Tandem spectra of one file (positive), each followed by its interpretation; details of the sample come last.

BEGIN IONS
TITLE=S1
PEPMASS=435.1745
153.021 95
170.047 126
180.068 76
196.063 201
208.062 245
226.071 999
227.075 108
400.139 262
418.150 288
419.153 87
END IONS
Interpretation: Neutral losses: NH3 to 418.150, H2O + NH3 to 400.139. Ranked ion formulas (unconfirmed): C21H27N2O8+ (score 0.66, explains 92%). Under C21H27N2O8+: fragments: 418.150 C21H24NO8+, 400.139 C21H22NO7+, 226.071 C10H12NO5+, 208.062 C10H10NO4+, 196.063 C9H10NO4+, 180.068 C9H10NO3+, 170.047 C7H8NO4+. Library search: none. RT = 2.9 min

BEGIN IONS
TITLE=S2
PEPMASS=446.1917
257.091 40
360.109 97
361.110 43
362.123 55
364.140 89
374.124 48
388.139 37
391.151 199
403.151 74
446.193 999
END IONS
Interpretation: Ranked ion formulas (unconfirmed): C22H28N3O7+ (score 0.64, explains 96%); C19H32N3O7S+ (score 0.18, explains 96%). Under C22H28N3O7+: peaks explained: 403.151 C20H23N2O7+, 391.151 C19H23N2O7+, 388.139 C20H22NO7+, 374.124 C19H20NO7+, 364.140 C18H22NO7+, 362.123 C18H20NO7+, 360.109 C18H18NO7+, 257.091 C14H13N2O3+. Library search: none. RT = 4.4 min

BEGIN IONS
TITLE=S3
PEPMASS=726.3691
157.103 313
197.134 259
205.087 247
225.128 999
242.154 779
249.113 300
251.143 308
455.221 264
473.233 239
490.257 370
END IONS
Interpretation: Ranked ion formulas (unconfirmed): C36H56NO14+ (score 0.12, explains 100%). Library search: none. RT = 7.0 min

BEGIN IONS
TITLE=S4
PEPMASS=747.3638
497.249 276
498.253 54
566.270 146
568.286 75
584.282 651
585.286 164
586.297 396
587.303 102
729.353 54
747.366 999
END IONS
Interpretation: Ranked ion formulas (unconfirmed): C39H55O14+ (score 0.23, explains 98%). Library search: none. RT = 7.0 min

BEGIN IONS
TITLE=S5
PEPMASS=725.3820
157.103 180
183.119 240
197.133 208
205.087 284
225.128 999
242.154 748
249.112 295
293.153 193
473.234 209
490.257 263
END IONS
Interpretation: Ranked ion formulas (unconfirmed): C48H53O6+ (score 0.15, explains 96%). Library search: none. RT = 7.1 min

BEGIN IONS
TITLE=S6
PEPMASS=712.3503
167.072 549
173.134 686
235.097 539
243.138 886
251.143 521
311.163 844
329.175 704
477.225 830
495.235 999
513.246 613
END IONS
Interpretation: Ranked ion formulas (unconfirmed): C35H54NO14+ (score 0.15, explains 100%). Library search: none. RT = 7.1 min

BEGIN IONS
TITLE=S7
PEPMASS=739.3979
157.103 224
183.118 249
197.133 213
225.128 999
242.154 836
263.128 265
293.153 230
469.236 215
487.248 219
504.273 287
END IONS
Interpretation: [M+H]+ of C37H58N2O13; best candidate, uncertain: CCC1C(=O)OC(C)CC=CC=CC=CC=CC(OC2OC(C)C(O)C(N)C2O)CC2OC(O)(CC(O)CCCC(=O)CC1O)CC(O)C2C(N)=O. (p = 0.66). RT = 7.5 min.
Annotated peaks: 157.103 C12H13+ | 183.118 C14H15+ | 197.133 C15H17+ | 225.128 C16H17O+ | 242.154 C16H20NO+ | 263.128 C15H19O4+ | 469.236 C19H37N2O11+
Ranked candidates for C37H58N2O13 [M+H]+: CCC1C(=O)OC(C)CC=CC=CC=CC=CC(OC2OC(C)C(O)C(N)C2O)CC2OC(O)(CC(O)CCCC(=O)CC1O)CC(O)C2C(N)=O, p=0.66 | something else, p=0.34

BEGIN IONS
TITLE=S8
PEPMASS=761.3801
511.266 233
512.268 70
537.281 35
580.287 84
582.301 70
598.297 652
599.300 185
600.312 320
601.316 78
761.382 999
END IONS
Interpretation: [M+Na]+ of C37H58N2O13; best candidate, uncertain: CCC1C(=O)OC(C)CC=CC=CC=CC=CC(OC2OC(C)C(O)C(N)C2O)CC2OC(O)(CC(O)CCCC(=O)CC1O)CC(O)C2C(N)=O. Another ion of the same compound would help confirm this. (p = 0.60). RT = 7.5 min.
Annotated peaks: 580.287 C31H43NNaO8+ loss of C6H15NO5 | 598.297 C31H45NNaO9+ loss of C6H13NO4 | 761.382 C37H58N2NaO13+ precursor

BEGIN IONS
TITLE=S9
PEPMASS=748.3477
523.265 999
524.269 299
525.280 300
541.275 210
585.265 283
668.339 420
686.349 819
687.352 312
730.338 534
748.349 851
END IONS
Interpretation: Neutral losses: H2O to 730.338. Ranked ion formulas (unconfirmed): C45H50NO9+ (score 0.35, explains 100%); C36H55NNaO14+ (score 0.08, explains 100%). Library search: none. RT = 7.6 min

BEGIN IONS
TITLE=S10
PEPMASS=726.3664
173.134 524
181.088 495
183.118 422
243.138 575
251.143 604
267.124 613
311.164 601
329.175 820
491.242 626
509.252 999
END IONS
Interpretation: Ranked ion formulas (unconfirmed): C36H56NO14+ (score 0.16, explains 100%). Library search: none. RT = 7.6 min

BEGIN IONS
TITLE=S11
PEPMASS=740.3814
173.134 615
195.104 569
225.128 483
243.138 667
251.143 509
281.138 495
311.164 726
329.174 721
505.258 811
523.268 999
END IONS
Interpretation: Ranked ion formulas (unconfirmed): C37H58NO14+ (score 0.16, explains 100%). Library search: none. RT = 7.8 min

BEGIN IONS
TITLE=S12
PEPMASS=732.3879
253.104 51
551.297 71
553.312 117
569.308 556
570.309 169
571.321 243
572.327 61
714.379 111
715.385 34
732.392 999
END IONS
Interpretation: Neutral losses: H2O to 714.379. Ranked ion formulas (unconfirmed): C46H54NO7+ (score 0.55, explains 100%); C37H59NNaO12+ (score 0.10, explains 100%). Top candidate: [M+H]+ of C46H53NO7. Under C46H54NO7+: assigned ions: 714.379 C46H52NO6+, 572.327 C43H42N+, 571.321 C40H43O3+, 569.308 C40H41O3+, 253.104 C20H13+. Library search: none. RT = 7.8 min

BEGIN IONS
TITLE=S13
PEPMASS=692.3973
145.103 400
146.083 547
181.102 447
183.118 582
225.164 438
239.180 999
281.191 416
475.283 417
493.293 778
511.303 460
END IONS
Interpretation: Ranked ion formulas (unconfirmed): C37H58NO11+ (score 0.18, explains 96%). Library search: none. RT = 7.9 min

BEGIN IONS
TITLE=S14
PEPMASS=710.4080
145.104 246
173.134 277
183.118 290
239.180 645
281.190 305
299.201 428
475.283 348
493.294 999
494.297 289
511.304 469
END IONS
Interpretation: Ranked ion formulas (unconfirmed): C37H60NO12+ (score 0.24, explains 95%); C34H64NO12S+ (score 0.14, explains 100%). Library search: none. RT = 7.9 min

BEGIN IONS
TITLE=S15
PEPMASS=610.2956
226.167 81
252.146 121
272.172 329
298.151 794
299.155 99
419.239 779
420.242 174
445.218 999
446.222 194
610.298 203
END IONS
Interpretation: Ranked ion formulas (unconfirmed): C29H44N3O11+ (score 0.15, explains 100%). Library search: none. RT = 8.2 min

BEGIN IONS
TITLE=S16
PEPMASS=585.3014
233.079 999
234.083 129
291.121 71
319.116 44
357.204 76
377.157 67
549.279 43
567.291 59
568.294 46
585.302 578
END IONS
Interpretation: Ranked ion formulas (unconfirmed): C33H46O7P+ (score 0.17, explains 100%). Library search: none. RT = 8.4 min

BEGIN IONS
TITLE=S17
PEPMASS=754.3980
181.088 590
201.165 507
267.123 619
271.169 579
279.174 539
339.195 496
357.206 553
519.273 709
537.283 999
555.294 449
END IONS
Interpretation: Ranked ion formulas (unconfirmed): C38H60NO14+ (score 0.16, explains 100%). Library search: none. RT = 8.4 min

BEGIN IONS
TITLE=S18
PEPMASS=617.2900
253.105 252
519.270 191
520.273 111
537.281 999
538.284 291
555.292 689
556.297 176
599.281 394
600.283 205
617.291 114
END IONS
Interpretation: Neutral losses: H2O to 599.281. Ranked ion formulas (unconfirmed): C33H46O9P+ (score 0.20, explains 100%). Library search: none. RT = 8.7 min

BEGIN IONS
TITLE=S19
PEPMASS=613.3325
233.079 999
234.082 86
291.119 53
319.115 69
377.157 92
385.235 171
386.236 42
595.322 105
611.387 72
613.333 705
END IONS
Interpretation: Neutral losses: H2O to 595.322. Ranked ion formulas (unconfirmed): C35H50O7P+ (score 0.20, explains 91%). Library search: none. RT = 9.5 min

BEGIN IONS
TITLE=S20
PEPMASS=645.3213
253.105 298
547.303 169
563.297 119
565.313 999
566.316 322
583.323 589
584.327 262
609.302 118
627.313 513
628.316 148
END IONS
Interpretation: Neutral losses: H2O to 627.313, 2 H2O to 609.302. Ranked ion formulas (unconfirmed): C42H45O6+ (score 0.42, explains 97%); C30H49N2O13+ (score 0.22, explains 97%). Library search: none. RT = 9.6 min

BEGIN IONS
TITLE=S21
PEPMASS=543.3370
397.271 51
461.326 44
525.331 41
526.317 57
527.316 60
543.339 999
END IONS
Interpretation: [M+Na]+ of C29H48N2O6; a weak lead is Gln-DCA, CC(CCC(=O)NC(CCC(N)=O)C(=O)O)C1CCC2C3CCC4CC(O)CCC4(C)C3CC(O)C12C or something close to it. (p = 0.53). RT = 10.4 min.
Annotated peaks: 525.331 C29H46N2NaO5+ loss of H2O | 526.317 C29H45NNaO6+ loss of NH3 | 527.316 C28H44N2NaO6+ loss of CH4 | 543.339 C29H48N2NaO6+ precursor
Ranked candidates for C29H48N2O6 [M+Na]+: Gln-DCA, CC(CCC(=O)NC(CCC(N)=O)C(=O)O)C1CCC2C3CCC4CC(O)CCC4(C)C3CC(O)C12C, p=0.11 | CC(CCCC(=O)NC(CC(N)=O)C(=O)O)C1CCC2C3CCC4CC(O)CCC4(C)C3CC(O)C12C (in silico), p=0.06 | something else, p=0.83

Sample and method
Source: Streptomyces
Instrument: Bruker maXis ESI Quadrupole TOF
Sample: medium: YPM agar; material: agar culture extract; extract: methanol, solid phase extraction
